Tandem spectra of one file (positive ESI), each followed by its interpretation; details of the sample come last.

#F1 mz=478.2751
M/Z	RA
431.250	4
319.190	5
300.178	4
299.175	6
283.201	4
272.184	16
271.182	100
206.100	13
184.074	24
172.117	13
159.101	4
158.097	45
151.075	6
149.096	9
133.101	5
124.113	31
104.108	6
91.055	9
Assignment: Small ions: 124.113 C8H14N+, 104.108 C5H14NO+. tR 360 s.

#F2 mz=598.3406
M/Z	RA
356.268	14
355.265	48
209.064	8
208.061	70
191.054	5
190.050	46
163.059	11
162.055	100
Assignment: Ranked ion formulas (unconfirmed): C34H48NO8+ 0.12. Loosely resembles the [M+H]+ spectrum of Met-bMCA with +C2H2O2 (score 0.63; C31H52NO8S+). tR 354 s.

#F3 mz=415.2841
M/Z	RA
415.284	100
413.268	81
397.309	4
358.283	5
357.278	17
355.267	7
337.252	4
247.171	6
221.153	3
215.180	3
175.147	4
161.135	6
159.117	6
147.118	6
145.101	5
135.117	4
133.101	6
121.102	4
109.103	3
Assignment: Composition C24H40NaO4+; not identified further. tR 366 s.

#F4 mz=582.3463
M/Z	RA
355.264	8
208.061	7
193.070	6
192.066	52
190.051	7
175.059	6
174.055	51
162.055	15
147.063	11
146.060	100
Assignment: Ranked ion formulas (unconfirmed): C34H48NO7+ 0.24. tR 358 s.

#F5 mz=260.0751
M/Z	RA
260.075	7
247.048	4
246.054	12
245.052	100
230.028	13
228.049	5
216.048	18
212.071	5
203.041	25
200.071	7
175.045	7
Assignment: Ion C14H14NO2S+, likely [M+H]+ of C14H13NO2S; structure open. Estimated probability 0.88. tR 356 s.
Peak assignments: 200.071 C12H10NO2+ (loss of C2H4S) | 212.071 C13H10NO2+ (loss of CH4S) | 216.048 C12H10NOS+ (loss of C2H4O) | 228.049 C13H10NOS+ (loss of CH4O) | 230.028 C12H8NO2S+ (loss of C2H6) | 260.075 C14H14NO2S+ precursor

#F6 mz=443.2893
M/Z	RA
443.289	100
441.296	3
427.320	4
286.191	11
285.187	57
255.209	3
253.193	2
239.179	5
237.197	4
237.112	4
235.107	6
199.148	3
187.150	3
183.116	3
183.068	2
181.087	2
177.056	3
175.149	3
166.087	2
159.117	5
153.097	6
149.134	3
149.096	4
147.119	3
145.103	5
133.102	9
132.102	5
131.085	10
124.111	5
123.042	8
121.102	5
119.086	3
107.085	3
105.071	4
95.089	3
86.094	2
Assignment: Small ions: 149.134 C11H17+, 121.102 C9H13+. tR 343 s.

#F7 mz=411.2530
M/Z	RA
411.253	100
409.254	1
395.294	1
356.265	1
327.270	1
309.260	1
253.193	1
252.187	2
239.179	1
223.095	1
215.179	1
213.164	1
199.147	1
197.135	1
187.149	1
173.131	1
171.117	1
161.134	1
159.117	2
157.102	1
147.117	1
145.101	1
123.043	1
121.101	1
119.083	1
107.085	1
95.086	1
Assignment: Ion C24H36NaO4+, likely [M+Na]+ of C24H36O4; structure open. Estimated probability 0.76. tR 350 s.
Peak assignments: 95.086 C7H11+ | 107.085 C8H11+ | 145.101 C11H13+ | 147.117 C11H15+ | 157.102 C12H13+ | 159.117 C12H15+ | 161.134 C12H17+ | 171.117 C13H15+ | 187.149 C14H19+ | 197.135 C15H17+ | 309.260 C23H33+ | 411.253 C24H36NaO4+ precursor
Chance of each structure for C24H36O4 [M+Na]+: 9(11),(5beta)-Cholenic acid-3alpha-ol-12-one, CC(CCC(=O)O)C1CCC2C3CCC4CC(O)CCC4(C)C3=CC(=O)C12C (0.18) | CC(C=CC(=O)O)C1CCC2C3C(=O)CC4CC(O)CCC4(C)C3CCC12C (0.13) | other (0.69)

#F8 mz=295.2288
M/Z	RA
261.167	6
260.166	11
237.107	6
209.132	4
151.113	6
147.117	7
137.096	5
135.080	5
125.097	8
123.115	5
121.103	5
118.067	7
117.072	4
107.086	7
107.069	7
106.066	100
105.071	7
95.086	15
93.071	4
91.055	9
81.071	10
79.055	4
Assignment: Composition C18H31O3+; not identified further. A better scan would help confirm this. Some main peaks are unassigned, so the spectrum may be mixed. tR 358 s.

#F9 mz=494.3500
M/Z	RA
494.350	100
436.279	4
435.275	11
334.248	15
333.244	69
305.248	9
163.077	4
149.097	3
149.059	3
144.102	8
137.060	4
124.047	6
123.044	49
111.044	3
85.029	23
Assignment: Tentative composition C28H48NO6+. A better scan would help confirm this. Estimated probability 0.76. tR 337 s.
Peak assignments: 85.029 C4H5O2+ | 111.044 C6H7O2+ | 123.044 C7H7O2+ | 137.060 C8H9O2+ | 144.102 C7H14NO2+ | 149.059 C9H9O2+ | 149.097 C10H13O+ | 163.077 C10H11O2+ | 305.248 C20H33O2+ | 333.244 C21H33O3+ | 435.275 C25H39O6+ (loss of C3H9N) | 494.350 C28H48NO6+ precursor

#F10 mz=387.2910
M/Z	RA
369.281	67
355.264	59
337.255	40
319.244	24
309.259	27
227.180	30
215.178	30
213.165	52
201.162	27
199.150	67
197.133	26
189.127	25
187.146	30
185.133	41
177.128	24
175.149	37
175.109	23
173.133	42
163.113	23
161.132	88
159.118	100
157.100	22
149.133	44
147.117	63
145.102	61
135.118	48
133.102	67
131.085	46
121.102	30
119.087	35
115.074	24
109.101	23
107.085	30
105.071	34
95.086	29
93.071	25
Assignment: [M+H-2H2O]+ of C25H42O5; probably COC(=O)CCC(C)C1CCC2C3C(O)C(O)C4CC(O)CCC4(C)C3CCC12C or a near isomer. Class: Steroids and steroid derivatives. Estimated probability 0.82. tR 338 s.
Peak assignments: 93.071 C7H9+ | 95.086 C7H11+ | 105.071 C8H9+ | 107.085 C8H11+ | 109.101 C8H13+ | 115.074 C6H11O2+ | 119.087 C9H11+ | 121.102 C9H13+ | 131.085 C10H11+ | 133.102 C10H13+ | 135.118 C10H15+ | 145.102 C11H13+ | 147.117 C11H15+ | 149.133 C11H17+ | 157.100 C12H13+ | 159.118 C12H15+ | 161.132 C12H17+ | 163.113 C11H15O+ | 173.133 C13H17+ | 175.149 C13H19+ | 177.128 C12H17O+ | 185.133 C14H17+ | 187.146 C14H19+ | 189.127 C13H17O+ | 197.133 C15H17+ | 199.150 C15H19+ | 201.162 C15H21+ | 213.165 C16H21+ | 215.178 C16H23+ | 227.180 C17H23+ | 309.259 C23H33+ (loss of C2H6O3) | 319.244 C24H31+ (loss of CH8O3) | 337.255 C24H33O+ (loss of CH6O2) | 355.264 C24H35O2+ (loss of CH4O) | 369.281 C25H37O2+ (loss of H2O)
Chance of each structure: COC(=O)CCC(C)C1CCC2C3C(O)C(O)C4CC(O)CCC4(C)C3CCC12C as [M+H-2H2O]+ (0.23) | COC(=O)CCC(C)C1CCC2C3C(O)CC4(O)CC(O)CCC4(C)C3CCC12C as [M+H-2H2O]+ (0.08) | COC(=O)CCC(C)C1CCC2C3CC(=O)C4CC(O)CCC4(C)C3CCC12C as [M+H-H2O]+ (0.04) | other (0.65)

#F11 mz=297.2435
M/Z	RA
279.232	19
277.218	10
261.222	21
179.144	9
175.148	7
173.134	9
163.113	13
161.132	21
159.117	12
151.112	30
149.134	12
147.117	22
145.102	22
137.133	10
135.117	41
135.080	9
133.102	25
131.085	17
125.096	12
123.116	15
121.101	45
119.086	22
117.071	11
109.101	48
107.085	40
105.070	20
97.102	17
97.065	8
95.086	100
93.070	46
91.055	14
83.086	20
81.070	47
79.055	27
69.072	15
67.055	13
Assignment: Tentatively the lipid FA 18:2;O (C18H32O3, [M+H]+). Estimated probability 0.55. tR 340 s.
Peak assignments: 67.055 C5H7+ | 69.072 C5H9+ | 79.055 C6H7+ | 81.070 C6H9+ | 83.086 C6H11+ | 91.055 C7H7+ | 93.070 C7H9+ | 95.086 C7H11+ | 97.065 C6H9O+ | 97.102 C7H13+ | 105.070 C8H9+ | 107.085 C8H11+ | 109.101 C8H13+ | 117.071 C9H9+ | 119.086 C9H11+ | 121.101 C9H13+ | 123.116 C9H15+ | 125.096 C8H13O+ | 131.085 C10H11+ | 133.102 C10H13+ | 135.080 C9H11O+ | 135.117 C10H15+ | 137.133 C10H17+ | 145.102 C11H13+ | 147.117 C11H15+ | 149.134 C11H17+ | 151.112 C10H15O+ | 159.117 C12H15+ | 161.132 C12H17+ | 163.113 C11H15O+ | 179.144 C12H19O+ | 261.222 C18H29O+ (loss of 2 H2O) | 279.232 C18H31O2+ (loss of H2O)

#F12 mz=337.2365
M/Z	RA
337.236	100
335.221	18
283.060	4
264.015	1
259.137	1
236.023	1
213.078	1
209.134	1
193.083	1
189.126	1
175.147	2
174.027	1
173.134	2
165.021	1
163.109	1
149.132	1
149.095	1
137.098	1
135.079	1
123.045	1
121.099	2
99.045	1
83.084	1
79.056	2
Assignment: Tentative composition C20H33O4+. A better scan would help confirm this. tR 341 s.

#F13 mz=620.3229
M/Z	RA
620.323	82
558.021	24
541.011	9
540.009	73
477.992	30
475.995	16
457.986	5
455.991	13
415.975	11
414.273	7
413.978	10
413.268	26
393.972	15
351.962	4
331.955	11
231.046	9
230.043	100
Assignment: Tentative composition C34H47NNaO8+. Another ion of the same compound would help confirm this. tR 353 s.

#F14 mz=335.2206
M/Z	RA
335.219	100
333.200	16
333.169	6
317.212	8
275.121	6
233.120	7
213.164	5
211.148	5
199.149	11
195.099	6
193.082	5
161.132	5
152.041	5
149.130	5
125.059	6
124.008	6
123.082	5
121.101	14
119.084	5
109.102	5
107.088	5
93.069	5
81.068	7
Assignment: Tentative composition C18H32NaO4+. A better scan would help confirm this. Estimated probability 0.79. tR 348 s.
Peak assignments: 109.102 C8H13+ | 123.082 C8H11O+ | 193.082 C9H14NaO3+ | 195.099 C9H16NaO3+ | 199.149 C15H19+ | 211.148 C16H19+ | 317.212 C18H30NaO3+ (loss of H2O) | 335.219 C18H32NaO4+ precursor

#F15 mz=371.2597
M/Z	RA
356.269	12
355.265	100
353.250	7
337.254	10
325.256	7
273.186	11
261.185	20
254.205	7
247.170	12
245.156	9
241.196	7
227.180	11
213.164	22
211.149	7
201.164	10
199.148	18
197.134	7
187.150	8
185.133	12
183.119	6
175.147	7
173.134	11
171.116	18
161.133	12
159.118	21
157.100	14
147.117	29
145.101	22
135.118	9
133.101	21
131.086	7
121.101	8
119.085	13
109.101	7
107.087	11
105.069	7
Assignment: Composition C24H35O3+; not identified further. Class: Steroids and steroid derivatives. Estimated probability 1.00. tR 352 s.
Peak assignments: 105.069 C8H9+ | 107.087 C8H11+ | 109.101 C8H13+ | 119.085 C9H11+ | 121.101 C9H13+ | 131.086 C10H11+ | 133.101 C10H13+ | 135.118 C10H15+ | 145.101 C11H13+ | 147.117 C11H15+ | 157.100 C12H13+ | 159.118 C12H15+ | 161.133 C12H17+ | 171.116 C13H15+ | 173.134 C13H17+ | 175.147 C13H19+ | 183.119 C14H15+ | 185.133 C14H17+ | 187.150 C14H19+ | 197.134 C15H17+ | 199.148 C15H19+ | 201.164 C15H21+ | 211.149 C16H19+ | 213.164 C16H21+ | 227.180 C17H23+ | 241.196 C18H25+ | 245.156 C16H21O2+ | 247.170 C16H23O2+ | 261.185 C17H25O2+ | 273.186 C18H25O2+ (loss of C6H10O) | 325.256 C23H33O+ (loss of CH2O2) | 353.250 C24H33O2+ (loss of H2O)

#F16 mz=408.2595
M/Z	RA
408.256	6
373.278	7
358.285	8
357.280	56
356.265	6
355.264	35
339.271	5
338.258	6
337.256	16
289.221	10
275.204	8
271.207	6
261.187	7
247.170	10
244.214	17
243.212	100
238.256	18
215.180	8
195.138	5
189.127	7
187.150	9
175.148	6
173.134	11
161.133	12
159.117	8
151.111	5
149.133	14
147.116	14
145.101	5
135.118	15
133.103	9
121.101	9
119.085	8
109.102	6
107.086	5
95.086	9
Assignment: Small ions: 135.118 C10H15+, 109.102 C8H13+, 95.086 C7H11+. tR 366 s.

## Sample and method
Organism: Mus musculus
Instrument: maXis
Preparation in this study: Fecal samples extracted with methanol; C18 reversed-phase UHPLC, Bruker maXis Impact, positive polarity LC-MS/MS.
Run details: method: C18 RP-UHPLC, positive mode, maXis Impact; material: feces; extract: methanol
Dataset: SEED Mouse Fecal
